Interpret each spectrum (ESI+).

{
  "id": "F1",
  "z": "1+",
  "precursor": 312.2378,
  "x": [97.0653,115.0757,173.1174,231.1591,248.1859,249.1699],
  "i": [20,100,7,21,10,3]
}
Fragments with one fitting formula: 97.0653 C6H9O+. Eluted at 6.0 min.

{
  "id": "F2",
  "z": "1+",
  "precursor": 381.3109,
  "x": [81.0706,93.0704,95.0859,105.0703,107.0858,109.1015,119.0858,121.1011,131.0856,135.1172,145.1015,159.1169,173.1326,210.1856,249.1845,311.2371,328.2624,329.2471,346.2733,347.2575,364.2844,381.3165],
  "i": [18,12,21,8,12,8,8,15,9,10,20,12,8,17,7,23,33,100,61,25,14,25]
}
Tentative composition C22H41N2O3+. The call may need more than this one scan. Eluted at 9.2 min.

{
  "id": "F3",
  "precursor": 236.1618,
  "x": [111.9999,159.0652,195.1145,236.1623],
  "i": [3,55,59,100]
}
Composition C12H23NNaO2+; not identified further. This ion alone may not settle the call. Some main peaks are unassigned, so the spectrum may be mixed. Eluted at 6.7 min.

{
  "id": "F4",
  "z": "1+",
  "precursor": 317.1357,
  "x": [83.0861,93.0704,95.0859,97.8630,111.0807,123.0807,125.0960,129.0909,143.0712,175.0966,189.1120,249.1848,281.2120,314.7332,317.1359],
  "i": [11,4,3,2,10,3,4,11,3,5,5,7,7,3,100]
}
Tentative composition C16H22NaO5+. This ion alone may not settle the call. Eluted at 9.2 min.
Fragment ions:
  83.0861: C6H11+
  93.0704: C7H9+
  95.0859: C7H11+
  111.0807: C7H11O+
  123.0807: C8H11O+ (loss of C8H11NaO4)
  125.0960: C8H13O+ (loss of C8H9NaO4)
  129.0909: C7H13O2+ (loss of C9H9NaO3)
  143.0712: C7H11O3+ (loss of C9H11NaO2)
  175.0966: C8H15O4+ (loss of C8H7NaO)
  189.1120: C9H17O4+ (loss of C7H5NaO)
  317.1359: C16H22NaO5+ (precursor)

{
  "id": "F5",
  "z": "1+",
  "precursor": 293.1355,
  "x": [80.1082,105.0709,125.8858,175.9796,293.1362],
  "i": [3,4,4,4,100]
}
Composition C14H22NaO5+; not identified further. This ion alone may not settle the call. Eluted at 8.8 min.

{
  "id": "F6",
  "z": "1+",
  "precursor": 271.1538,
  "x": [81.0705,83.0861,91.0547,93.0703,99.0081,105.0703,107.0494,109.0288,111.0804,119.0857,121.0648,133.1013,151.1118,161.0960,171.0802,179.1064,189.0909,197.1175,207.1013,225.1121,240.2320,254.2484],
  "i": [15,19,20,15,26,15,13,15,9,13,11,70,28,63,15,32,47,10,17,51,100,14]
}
Composition C14H23O5+; not identified further. May be an in-source fragment. Eluted at 8.8 min.
Fragment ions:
  81.0705: C6H9+ (loss of C8H14O5)
  83.0861: C6H11+ (loss of C8H12O5)
  91.0547: C7H7+ (loss of C7H16O5)
  93.0703: C7H9+ (loss of C7H14O5)
  99.0081: C4H3O3+ (loss of C10H20O2)
  105.0703: C8H9+ (loss of C6H14O5)
  107.0494: C7H7O+ (loss of C7H16O4)
  109.0288: C6H5O2+ (loss of C8H18O3)
  111.0804: C7H11O+ (loss of C7H12O4)
  119.0857: C9H11+ (loss of C5H12O5)
  121.0648: C8H9O+ (loss of C6H14O4)
  133.1013: C10H13+ (loss of C4H10O5)
  151.1118: C10H15O+ (loss of C4H8O4)
  161.0960: C11H13O+ (loss of C3H10O4)
  171.0802: C12H11O+ (loss of C2H12O4)
  179.1064: C11H15O2+ (loss of C3H8O3)
  189.0909: C12H13O2+ (loss of C2H10O3)
  197.1175: C11H17O3+ (loss of C3H6O2)
  207.1013: C12H15O3+ (loss of C2H8O2)
  225.1121: C12H17O4+ (loss of C2H6O)

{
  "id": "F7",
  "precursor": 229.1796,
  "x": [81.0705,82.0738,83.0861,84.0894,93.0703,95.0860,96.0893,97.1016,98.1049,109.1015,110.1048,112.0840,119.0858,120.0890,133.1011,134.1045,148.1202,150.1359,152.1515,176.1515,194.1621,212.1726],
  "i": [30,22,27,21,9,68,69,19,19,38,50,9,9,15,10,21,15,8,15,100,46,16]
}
Likely formula C13H24O3 ([M+H]+, ion C13H25O3+). Some main peaks are unassigned, so the spectrum may be mixed. Eluted at 9.4 min.

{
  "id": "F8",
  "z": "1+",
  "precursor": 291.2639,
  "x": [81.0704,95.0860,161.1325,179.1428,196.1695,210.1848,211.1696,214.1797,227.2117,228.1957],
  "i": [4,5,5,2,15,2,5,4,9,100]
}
Tentative formulas, best first: C15H35N2O3+ (72% of fragment height). The first would be C15H34N2O3 as [M+H]+. If C15H35N2O3+: fragment formulas: 228.1957 C13H26NO2+, 227.2117 C13H27N2O+, 196.1695 C12H22NO+, 95.0860 C7H11+, 81.0704 C6H9+. Eluted at 8.6 min.

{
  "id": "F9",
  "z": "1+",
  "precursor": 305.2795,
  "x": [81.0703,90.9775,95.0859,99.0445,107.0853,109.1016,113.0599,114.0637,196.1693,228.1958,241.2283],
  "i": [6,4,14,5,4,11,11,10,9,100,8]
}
Tentative composition C16H37N2O3+. This ion alone may not settle the call. Eluted at 8.6 min.
Fragment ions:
  81.0703: C6H9+
  95.0859: C7H11+
  99.0445: C5H7O2+
  109.1016: C8H13+ (loss of C8H24N2O3)
  113.0599: C6H9O2+ (loss of C10H28N2O)
  228.1958: C13H26NO2+ (loss of C3H11NO)
  241.2283: C14H29N2O+ (loss of C2H8O2)

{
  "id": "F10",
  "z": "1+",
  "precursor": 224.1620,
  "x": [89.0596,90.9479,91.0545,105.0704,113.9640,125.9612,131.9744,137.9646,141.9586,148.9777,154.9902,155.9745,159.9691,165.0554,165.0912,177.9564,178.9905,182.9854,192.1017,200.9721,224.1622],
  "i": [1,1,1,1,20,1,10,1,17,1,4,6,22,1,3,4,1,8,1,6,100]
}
Composition C11H23NNaO2+; not identified further. This ion alone may not settle the call. Eluted at 5.9 min.

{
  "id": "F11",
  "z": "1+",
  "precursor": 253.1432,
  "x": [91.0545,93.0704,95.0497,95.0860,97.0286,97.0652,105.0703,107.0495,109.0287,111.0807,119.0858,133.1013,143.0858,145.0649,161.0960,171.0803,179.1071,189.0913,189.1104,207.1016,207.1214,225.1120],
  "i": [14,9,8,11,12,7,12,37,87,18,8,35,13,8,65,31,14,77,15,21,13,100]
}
Likely formula C14H20O4 ([M+H]+, ion C14H21O4+). Eluted at 8.3 min.
Fragment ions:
  91.0545: C7H7+ (loss of C7H14O4)
  93.0704: C7H9+ (loss of C7H12O4)
  95.0497: C6H7O+ (loss of C8H14O3)
  95.0860: C7H11+ (loss of C7H10O4)
  97.0286: C5H5O2+ (loss of C9H16O2)
  97.0652: C6H9O+ (loss of C8H12O3)
  105.0703: C8H9+ (loss of C6H12O4)
  107.0495: C7H7O+ (loss of C7H14O3)
  109.0287: C6H5O2+ (loss of C8H16O2)
  111.0807: C7H11O+ (loss of C7H10O3)
  119.0858: C9H11+ (loss of C5H10O4)
  133.1013: C10H13+ (loss of C4H8O4)
  143.0858: C11H11+ (loss of C3H10O4)
  161.0960: C11H13O+ (loss of C3H8O3)
  171.0803: C12H11O+ (loss of C2H10O3)
  179.1071: C11H15O2+ (loss of C3H6O2)
  189.0913: C12H13O2+ (loss of C2H8O2)
  207.1016: C12H15O3+ (loss of C2H6O)
  225.1120: C12H17O4+ (loss of C2H4)
Possible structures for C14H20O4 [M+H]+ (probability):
  0.08 ethyl 7-(3,5-dioxocyclopenten-1-yl)heptanoate, CCOC(=O)CCCCCCC1=CC(=O)CC1=O
  0.08 CCOC(=O)CCCCCCC1C(=O)C=CC1=O (in silico)
  0.84 not listed

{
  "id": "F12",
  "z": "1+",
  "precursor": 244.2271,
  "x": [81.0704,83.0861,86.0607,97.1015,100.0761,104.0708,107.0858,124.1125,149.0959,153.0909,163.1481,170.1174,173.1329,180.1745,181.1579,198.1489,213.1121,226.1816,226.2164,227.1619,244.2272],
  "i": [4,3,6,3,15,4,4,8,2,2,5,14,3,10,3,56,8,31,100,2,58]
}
Likely formula C14H29NO2 ([M+H]+, ion C14H30NO2+). Eluted at 7.6 min.
Fragment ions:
  86.0607: C4H8NO+ (loss of C10H22O)
  100.0761: C5H10NO+ (loss of C9H20O)
  124.1125: C8H14N+ (loss of C6H16O2)
  163.1481: C12H19+ (loss of C2H11NO2)
  180.1745: C12H22N+ (loss of C2H8O2)
  226.2164: C14H28NO+ (loss of H2O)
  244.2272: C14H30NO2+ (precursor)

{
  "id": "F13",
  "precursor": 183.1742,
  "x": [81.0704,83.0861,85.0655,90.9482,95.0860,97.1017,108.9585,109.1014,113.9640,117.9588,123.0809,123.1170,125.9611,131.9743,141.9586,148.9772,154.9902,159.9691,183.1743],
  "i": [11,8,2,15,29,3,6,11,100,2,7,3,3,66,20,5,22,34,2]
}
Likely formula C12H22O ([M+H]+, ion C12H23O+). Some main peaks are unassigned, so the spectrum may be mixed. Eluted at 9.3 min.

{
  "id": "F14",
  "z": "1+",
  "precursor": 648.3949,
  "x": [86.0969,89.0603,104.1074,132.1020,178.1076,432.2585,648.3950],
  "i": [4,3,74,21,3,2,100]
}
Fragments with one fitting formula: 132.1020 C6H14NO2+, 104.1074 C5H14NO+. Tentative formulas, best first: C32H58NO12+ (78% of fragment height). Eluted at 8.3 min.

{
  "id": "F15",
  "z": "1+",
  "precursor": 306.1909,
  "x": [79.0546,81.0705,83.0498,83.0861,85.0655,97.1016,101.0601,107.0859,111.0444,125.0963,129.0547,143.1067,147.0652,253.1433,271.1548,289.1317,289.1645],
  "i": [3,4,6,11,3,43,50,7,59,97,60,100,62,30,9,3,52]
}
[M+NH4]+ of C14H24O6; a weak lead is Mono(2-ethyl-5-carboxypentyl) adipate, CCC(CCCC(=O)O)COC(=O)CCCCC(=O)O or something close to it. Eluted at 7.1 min.
Fragment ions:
  83.0498: C5H7O+
  83.0861: C6H11+
  97.1016: C7H13+
  101.0601: C5H9O2+
  107.0859: C8H11+ (loss of C6H17NO6)
  111.0444: C6H7O2+ (loss of C8H21NO4)
  125.0963: C8H13O+ (loss of C6H15NO5)
  129.0547: C6H9O3+ (loss of C8H19NO3)
  143.1067: C8H15O2+ (loss of C6H13NO4)
  147.0652: C6H11O4+ (loss of C8H17NO2)
  253.1433: C14H21O4+ (loss of 2 H2O + NH3)
  271.1548: C14H23O5+ (loss of H2O + NH3)
  289.1645: C14H25O6+ (loss of NH3)
Possible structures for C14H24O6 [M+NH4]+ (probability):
  0.11 Mono(2-ethyl-5-carboxypentyl) adipate, CCC(CCCC(=O)O)COC(=O)CCCCC(=O)O
  0.04 2-hydroxy-2-(4-hydroxyheptyl)-1,3-dioxonane-4,9-dione, CCCC(O)CCCC1(O)OC(=O)CCCCC(=O)O1
  0.85 not listed

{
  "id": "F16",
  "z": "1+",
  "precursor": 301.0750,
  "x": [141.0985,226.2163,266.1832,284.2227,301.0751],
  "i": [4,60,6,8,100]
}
Tentative composition C18H15NaOP+. This ion alone may not settle the call. Eluted at 8.4 min.

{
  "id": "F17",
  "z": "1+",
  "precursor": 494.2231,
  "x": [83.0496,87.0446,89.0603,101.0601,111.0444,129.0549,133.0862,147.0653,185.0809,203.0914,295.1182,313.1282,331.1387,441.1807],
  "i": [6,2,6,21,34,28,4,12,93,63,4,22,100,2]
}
[M+NH4]+ of C21H32O12; best candidate, uncertain: O=C(O)CCCCC(=O)OCC(COC(=O)CCCCC(=O)O)OC(=O)CCCCC(=O)O. Eluted at 6.3 min.
Fragment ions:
  83.0496: C5H7O+
  89.0603: C4H9O2+
  101.0601: C5H9O2+
  111.0444: C6H7O2+
  129.0549: C6H9O3+
  147.0653: C6H11O4+
  185.0809: C9H13O4+
  203.0914: C9H15O5+
  313.1282: C15H21O7+ (loss of C6H15NO5)
  331.1387: C15H23O8+ (loss of C6H13NO4)
Possible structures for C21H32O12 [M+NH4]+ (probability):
  0.70 O=C(O)CCCCC(=O)OCC(COC(=O)CCCCC(=O)O)OC(=O)CCCCC(=O)O
  0.30 not listed

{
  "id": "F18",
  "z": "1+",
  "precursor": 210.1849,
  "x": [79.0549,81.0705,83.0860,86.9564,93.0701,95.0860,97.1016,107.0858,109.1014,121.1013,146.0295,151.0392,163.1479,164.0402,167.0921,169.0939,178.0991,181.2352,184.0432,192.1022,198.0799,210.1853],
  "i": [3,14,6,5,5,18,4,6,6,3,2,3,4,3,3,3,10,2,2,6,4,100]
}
Tentative composition C13H24NO+. Eluted at 9.1 min.
Fragment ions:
  79.0549: C6H7+ (loss of C7H17NO)
  81.0705: C6H9+ (loss of C7H15NO)
  83.0860: C6H11+ (loss of C7H13NO)
  93.0701: C7H9+ (loss of C6H15NO)
  95.0860: C7H11+ (loss of C6H13NO)
  97.1016: C7H13+ (loss of C6H11NO)
  107.0858: C8H11+ (loss of C5H13NO)
  109.1014: C8H13+ (loss of C5H11NO)
  121.1013: C9H13+ (loss of C4H11NO)
  163.1479: C12H19+ (loss of CH5NO)
  210.1853: C13H24NO+ (precursor)

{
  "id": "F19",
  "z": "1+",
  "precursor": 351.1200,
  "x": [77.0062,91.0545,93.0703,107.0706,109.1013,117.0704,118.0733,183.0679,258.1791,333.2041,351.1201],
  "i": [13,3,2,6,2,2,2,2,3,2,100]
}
Fragments with one fitting formula: 117.0704 C9H9+, 109.1013 C8H13+, 107.0706 C4H11O3+, 93.0703 C7H9+, 91.0545 C7H7+. Eluted at 9.3 min.

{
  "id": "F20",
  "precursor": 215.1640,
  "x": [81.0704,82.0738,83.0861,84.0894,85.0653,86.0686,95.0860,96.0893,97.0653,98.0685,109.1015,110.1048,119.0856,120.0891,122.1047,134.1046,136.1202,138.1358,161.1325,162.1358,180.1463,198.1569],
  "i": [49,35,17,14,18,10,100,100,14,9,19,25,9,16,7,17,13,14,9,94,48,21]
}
Likely formula C12H22O3 ([M+H]+, ion C12H23O3+). Some main peaks are unassigned, so the spectrum may be mixed. Eluted at 8.5 min.

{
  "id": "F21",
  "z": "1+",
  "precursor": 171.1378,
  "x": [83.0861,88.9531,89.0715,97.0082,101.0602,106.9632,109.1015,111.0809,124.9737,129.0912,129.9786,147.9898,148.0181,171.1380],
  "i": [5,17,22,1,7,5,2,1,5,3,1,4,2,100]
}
Likely formula C10H18O2 ([M+H]+, ion C10H19O2+). Eluted at 8.6 min.

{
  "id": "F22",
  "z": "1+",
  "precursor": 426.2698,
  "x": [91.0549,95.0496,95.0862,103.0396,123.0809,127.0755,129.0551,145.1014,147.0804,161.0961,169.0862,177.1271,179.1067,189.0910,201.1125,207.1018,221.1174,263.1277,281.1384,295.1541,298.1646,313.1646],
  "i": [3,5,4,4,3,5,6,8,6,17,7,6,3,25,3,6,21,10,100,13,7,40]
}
Fragments with one fitting formula: 147.0804 C10H11O+, 145.1014 C11H13+, 129.0551 C6H9O3+, 127.0755 C7H11O2+, 95.0496 C6H7O+. Tentative formulas, best first: C19H40NO9+ (73% of fragment height). Eluted at 7.6 min.

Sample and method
Acquired on: Q Exactive
Sample: run type: blank; method: acidic mobile phase
Title: 2D-DOM I
Tags: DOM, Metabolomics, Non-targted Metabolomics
